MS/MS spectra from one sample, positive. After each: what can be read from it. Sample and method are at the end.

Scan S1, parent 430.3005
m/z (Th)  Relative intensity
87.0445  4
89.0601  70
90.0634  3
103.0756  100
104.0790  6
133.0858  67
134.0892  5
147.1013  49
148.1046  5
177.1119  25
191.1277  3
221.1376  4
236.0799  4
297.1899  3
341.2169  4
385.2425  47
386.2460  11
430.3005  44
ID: Mass differences fit C2H7N to 385.2425. By mass alone: 103.0756 C5H11O2+, 89.0601 C4H9O2+. Retention 2.4 min.

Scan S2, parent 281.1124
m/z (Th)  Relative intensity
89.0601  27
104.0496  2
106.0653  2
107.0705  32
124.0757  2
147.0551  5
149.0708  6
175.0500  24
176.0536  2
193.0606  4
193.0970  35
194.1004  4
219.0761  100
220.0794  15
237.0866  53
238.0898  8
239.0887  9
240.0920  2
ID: By mass alone: 107.0705 C4H11O3+, 89.0601 C4H9O2+. Ranked ion formulas (unconfirmed): C13H17N2O5+, score 0.29. Retention 2.4 min.

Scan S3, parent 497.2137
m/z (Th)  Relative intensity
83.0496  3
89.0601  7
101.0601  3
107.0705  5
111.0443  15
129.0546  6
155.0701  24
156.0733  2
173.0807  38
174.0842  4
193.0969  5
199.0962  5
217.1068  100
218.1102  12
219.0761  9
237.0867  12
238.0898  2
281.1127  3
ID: Reads as magnesium adduct ion (MgC17H37N4O9S+). Estimated probability 0.82. Retention 2.5 min.

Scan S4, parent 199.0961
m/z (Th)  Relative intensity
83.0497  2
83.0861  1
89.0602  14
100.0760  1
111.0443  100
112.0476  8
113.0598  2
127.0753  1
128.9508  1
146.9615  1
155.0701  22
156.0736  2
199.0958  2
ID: Best ion formula, uncertain: C10H15O4+. Estimated probability 0.69. Retention 2.5 min.
Peak formulas, by exact mass: 199.0958 = precursor | 111.0443 = C6H7O2+ loss of C4H8O2 | 89.0602 = C4H9O2+

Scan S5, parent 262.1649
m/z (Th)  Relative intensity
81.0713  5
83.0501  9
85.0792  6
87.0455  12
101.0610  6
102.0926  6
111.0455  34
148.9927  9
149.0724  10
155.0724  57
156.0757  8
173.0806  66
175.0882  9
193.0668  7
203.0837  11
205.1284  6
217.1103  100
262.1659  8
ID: Best ion formula, uncertain: C12H24NO5+. A better scan would help confirm this. Some main peaks are unassigned, so the spectrum may be mixed. Retention 2.5 min.

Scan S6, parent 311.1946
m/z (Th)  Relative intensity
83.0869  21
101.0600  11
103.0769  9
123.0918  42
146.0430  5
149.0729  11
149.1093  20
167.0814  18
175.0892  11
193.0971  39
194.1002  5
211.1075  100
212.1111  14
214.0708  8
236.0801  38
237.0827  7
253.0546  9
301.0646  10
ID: Best ion formula, uncertain: C16H27N2O4+. Estimated probability 0.65. Retention 2.5 min.
Peak formulas, by exact mass: 211.1075 = C10H15N2O3+ | 193.0971 = C10H13N2O2+ | 167.0814 = C8H11N2O2+ | 123.0918 = C7H11N2+ | 101.0600 = C5H9O2+

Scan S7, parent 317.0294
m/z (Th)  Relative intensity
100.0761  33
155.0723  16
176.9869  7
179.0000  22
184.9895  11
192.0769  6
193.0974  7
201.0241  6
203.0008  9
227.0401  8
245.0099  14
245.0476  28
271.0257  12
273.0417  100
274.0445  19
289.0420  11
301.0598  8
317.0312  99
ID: Mass differences fit CO2 to 273.0417, CH2O2 to 271.0257. By mass alone: 100.0761 C5H10NO+. Retention 2.5 min.

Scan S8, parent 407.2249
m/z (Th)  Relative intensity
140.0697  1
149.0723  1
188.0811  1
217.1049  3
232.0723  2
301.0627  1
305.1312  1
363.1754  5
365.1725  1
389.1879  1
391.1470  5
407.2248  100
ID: Composition C17H36NaO9+; not identified further. Another ion of the same compound would help confirm this. Retention 2.5 min.

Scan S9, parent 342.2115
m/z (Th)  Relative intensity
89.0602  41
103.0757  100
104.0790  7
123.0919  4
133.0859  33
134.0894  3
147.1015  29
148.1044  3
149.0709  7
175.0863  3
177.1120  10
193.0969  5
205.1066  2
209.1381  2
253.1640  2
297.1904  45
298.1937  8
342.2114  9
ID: [M+NH4]+ of C14H28O8; a weak lead is COCCOCCOCCOCCOCCOCCOC=O or something close to it. Estimated probability 0.51. Retention 2.5 min.
Peak formulas, by exact mass: 342.2114 = precursor | 297.1904 = C13H29O7+ loss of CH3NO | 177.1120 = C8H17O4+ | 147.1015 = C7H15O3+ | 103.0757 = C5H11O2+ | 89.0602 = C4H9O2+
Possible structures for C14H28O8 [M+NH4]+ (probability): COCCOCCOCCOCCOCCOCCOC=O (33%) | other (67%)

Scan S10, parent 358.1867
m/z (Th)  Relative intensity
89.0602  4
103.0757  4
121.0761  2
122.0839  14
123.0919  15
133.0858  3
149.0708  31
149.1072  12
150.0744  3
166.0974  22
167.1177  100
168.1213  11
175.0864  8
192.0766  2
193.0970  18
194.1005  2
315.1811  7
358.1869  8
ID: C18H24N5O3+; most likely C18H23N5O3 as [M+H]+. No structure assigned. Estimated probability 0.86. Retention 2.5 min.
Peak formulas, by exact mass: 358.1869 = precursor | 315.1811 = C17H23N4O2+ loss of HNCO | 193.0970 = C10H13N2O2+ | 175.0864 = C10H11N2O+ | 167.1177 = C9H15N2O+ | 166.0974 = C8H12N3O+ | 149.1072 = C9H13N2+ | 149.0708 = C8H9N2O+ | 123.0919 = C7H11N2+ | 122.0839 = C7H10N2+• | 103.0757 = C5H11O2+

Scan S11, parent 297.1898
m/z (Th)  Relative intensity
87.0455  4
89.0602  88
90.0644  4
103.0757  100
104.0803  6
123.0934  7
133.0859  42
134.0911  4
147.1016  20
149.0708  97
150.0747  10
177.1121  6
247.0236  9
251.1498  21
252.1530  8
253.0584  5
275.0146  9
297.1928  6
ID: [M+H]+ of C13H28O7; a weak lead is hexaethylene glycol monomethyl ether, COCCOCCOCCOCCOCCOCCO or something close to it. Estimated probability 0.52. Retention 2.5 min.
Peak formulas, by exact mass: 297.1928 = precursor | 251.1498 = C11H23O6+ loss of C2H6O | 177.1121 = C8H17O4+ | 147.1016 = C7H15O3+ | 103.0757 = C5H11O2+ | 89.0602 = C4H9O2+
Possible structures for C13H28O7 [M+H]+ (probability): hexaethylene glycol monomethyl ether, COCCOCCOCCOCCOCCOCCO (44%) | other (56%)

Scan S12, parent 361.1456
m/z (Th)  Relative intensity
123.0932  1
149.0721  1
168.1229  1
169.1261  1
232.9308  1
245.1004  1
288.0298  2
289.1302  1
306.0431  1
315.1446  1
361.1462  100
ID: Best ion formula, uncertain: C14H26NaO9+. A better scan would help confirm this. Retention 2.6 min.

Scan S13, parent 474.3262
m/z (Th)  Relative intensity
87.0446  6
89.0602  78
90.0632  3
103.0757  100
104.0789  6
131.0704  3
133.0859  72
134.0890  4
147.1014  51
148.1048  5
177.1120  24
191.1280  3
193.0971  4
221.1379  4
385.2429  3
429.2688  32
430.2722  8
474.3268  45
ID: C21H48NO10+; most likely C21H44O10 as [M+NH4]+. No structure assigned. Likely class: Organooxygen compounds. A better scan would help confirm this. Estimated probability 0.91. Retention 2.6 min.
Peak formulas, by exact mass: 474.3268 = precursor | 429.2688 = C19H41O10+ loss of C2H7N | 177.1120 = C8H17O4+ | 147.1014 = C7H15O3+ | 103.0757 = C5H11O2+ | 89.0602 = C4H9O2+ | 87.0446 = C4H7O2+

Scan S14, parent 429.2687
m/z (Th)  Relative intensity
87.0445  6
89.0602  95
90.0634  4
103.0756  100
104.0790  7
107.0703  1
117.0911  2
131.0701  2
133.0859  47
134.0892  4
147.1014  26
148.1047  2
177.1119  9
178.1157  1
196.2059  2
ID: Likely nonaethylene glycol monomethyl ether, COCCOCCOCCOCCOCCOCCOCCOCCOCCO (C19H40O10, [M+H]+). Estimated probability 0.76. Retention 2.6 min.
Peak formulas, by exact mass: 177.1119 = C8H17O4+ | 147.1014 = C7H15O3+ from *CCOCCOCCOC | 103.0756 = C5H11O2+ from *CCOCCOC | 89.0602 = C4H9O2+ | 87.0445 = C4H7O2+
Possible structures for C19H40O10 [M+H]+ (probability): nonaethylene glycol monomethyl ether, COCCOCCOCCOCCOCCOCCOCCOCCOCCO (76%) | other (24%)

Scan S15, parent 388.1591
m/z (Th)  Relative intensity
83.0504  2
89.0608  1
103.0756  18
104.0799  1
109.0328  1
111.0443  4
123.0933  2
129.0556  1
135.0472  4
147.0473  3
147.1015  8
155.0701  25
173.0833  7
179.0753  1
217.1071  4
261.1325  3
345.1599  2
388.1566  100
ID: By mass alone: 111.0443 C6H7O2+, 103.0756 C5H11O2+. Retention 2.6 min.

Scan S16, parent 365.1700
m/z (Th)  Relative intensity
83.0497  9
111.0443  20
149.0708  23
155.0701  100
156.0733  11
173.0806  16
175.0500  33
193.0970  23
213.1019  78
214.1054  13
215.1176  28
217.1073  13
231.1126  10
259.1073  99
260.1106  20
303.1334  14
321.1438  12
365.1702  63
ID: C18H25N2O6+; most likely C18H24N2O6 as [M+H]+. No structure assigned. Estimated probability 0.89. Retention 2.6 min.
Peak formulas, by exact mass: 365.1702 = precursor | 321.1438 = C16H21N2O5+ loss of C2H4O | 303.1334 = C16H19N2O4+ loss of C2H6O2 | 259.1073 = C14H15N2O3+ | 231.1126 = C13H15N2O2+ | 217.1073 = C10H17O5+ | 215.1176 = C13H15N2O+ | 213.1019 = C13H13N2O+ | 193.0970 = C10H13N2O2+ | 175.0500 = C9H7N2O2+ | 173.0806 = C8H13O4+ | 149.0708 = C8H9N2O+ | 111.0443 = C6H7O2+ | 83.0497 = C5H7O+

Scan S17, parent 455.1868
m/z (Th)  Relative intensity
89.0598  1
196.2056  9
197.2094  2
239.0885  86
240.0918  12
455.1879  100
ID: Best ion formula, uncertain: C20H32NaO10+. Another ion of the same compound would help confirm this. Estimated probability 0.60. Retention 2.6 min.
Peak formulas, by exact mass: 455.1879 = precursor | 239.0885 = C10H16NaO5+

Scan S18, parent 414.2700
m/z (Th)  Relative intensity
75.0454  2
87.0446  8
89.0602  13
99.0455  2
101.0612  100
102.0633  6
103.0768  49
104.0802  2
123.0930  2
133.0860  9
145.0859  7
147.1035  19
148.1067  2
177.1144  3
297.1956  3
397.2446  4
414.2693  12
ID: Best ion formula, uncertain: C18H40NO9+. Another ion of the same compound would help confirm this. Retention 2.6 min.

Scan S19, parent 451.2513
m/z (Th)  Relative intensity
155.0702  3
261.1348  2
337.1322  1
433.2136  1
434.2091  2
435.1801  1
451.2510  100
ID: Composition C19H40NaO10+; not identified further. Another ion of the same compound would help confirm this. Retention 2.6 min.

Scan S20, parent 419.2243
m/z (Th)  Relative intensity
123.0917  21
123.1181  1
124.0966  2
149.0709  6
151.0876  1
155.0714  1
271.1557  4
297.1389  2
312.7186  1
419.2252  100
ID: Composition C18H36NaO9+; not identified further. Another ion of the same compound would help confirm this. Retention 2.7 min.

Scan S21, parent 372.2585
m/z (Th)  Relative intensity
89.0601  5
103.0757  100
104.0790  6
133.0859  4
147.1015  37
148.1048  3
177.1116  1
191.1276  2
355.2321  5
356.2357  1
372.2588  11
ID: Likely COCCOCCOCCOCCOCCOCCOCCOC (C16H34O8, [M+NH4]+). Likely class: Organooxygen compounds. Estimated probability 0.80. Retention 2.7 min.
Peak formulas, by exact mass: 372.2588 = precursor | 355.2321 = C16H35O8+ loss of NH3 | 147.1015 = C7H15O3+ from *CCOCCOCCOC | 103.0757 = C5H11O2+ from *CCOCCOC | 89.0601 = C4H9O2+ from *COCCOC
Possible structures for C16H34O8 [M+NH4]+ (probability): COCCOCCOCCOCCOCCOCCOCCOC (80%) | other (20%)

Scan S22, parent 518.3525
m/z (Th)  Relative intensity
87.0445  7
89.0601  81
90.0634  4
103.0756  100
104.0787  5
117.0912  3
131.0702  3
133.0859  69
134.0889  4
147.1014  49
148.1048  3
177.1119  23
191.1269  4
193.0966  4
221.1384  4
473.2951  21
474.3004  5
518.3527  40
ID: Mass differences fit C2H7N to 473.2951. By mass alone: 103.0756 C5H11O2+, 89.0601 C4H9O2+, 87.0445 C4H7O2+. Retention 2.7 min.

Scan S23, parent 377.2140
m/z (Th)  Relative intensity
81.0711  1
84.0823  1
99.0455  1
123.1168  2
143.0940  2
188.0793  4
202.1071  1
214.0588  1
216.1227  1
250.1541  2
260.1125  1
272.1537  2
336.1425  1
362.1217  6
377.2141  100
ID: Composition C16H34NaO8+; not identified further. Another ion of the same compound would help confirm this. Retention 2.7 min.

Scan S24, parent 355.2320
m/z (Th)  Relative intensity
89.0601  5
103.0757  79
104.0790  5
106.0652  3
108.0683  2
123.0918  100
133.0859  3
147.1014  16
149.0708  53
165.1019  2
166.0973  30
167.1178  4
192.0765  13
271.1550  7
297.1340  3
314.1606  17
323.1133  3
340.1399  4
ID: Composition C16H35O8+; not identified further. Some main peaks are unassigned, so the spectrum may be mixed. Retention 2.7 min.

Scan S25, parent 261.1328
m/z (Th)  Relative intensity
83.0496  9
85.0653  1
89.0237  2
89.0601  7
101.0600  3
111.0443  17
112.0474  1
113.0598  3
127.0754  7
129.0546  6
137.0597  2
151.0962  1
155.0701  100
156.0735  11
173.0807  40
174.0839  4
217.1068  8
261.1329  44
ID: Reads as magnesium adduct ion (MgC12H19N3O2+). Estimated probability 0.65. Retention 2.7 min.

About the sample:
Species: Homo sapiens
Mass spectrometer: Q Exactive
Study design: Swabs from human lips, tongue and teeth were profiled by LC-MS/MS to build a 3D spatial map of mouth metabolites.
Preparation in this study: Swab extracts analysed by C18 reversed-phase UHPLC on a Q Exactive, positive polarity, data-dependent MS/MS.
Method: C18 RP-UHPLC, Q Exactive, positive mode
Material: mouth swab
Study: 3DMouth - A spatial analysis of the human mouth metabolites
Keywords: Human, Swab, Mouth, Teeth
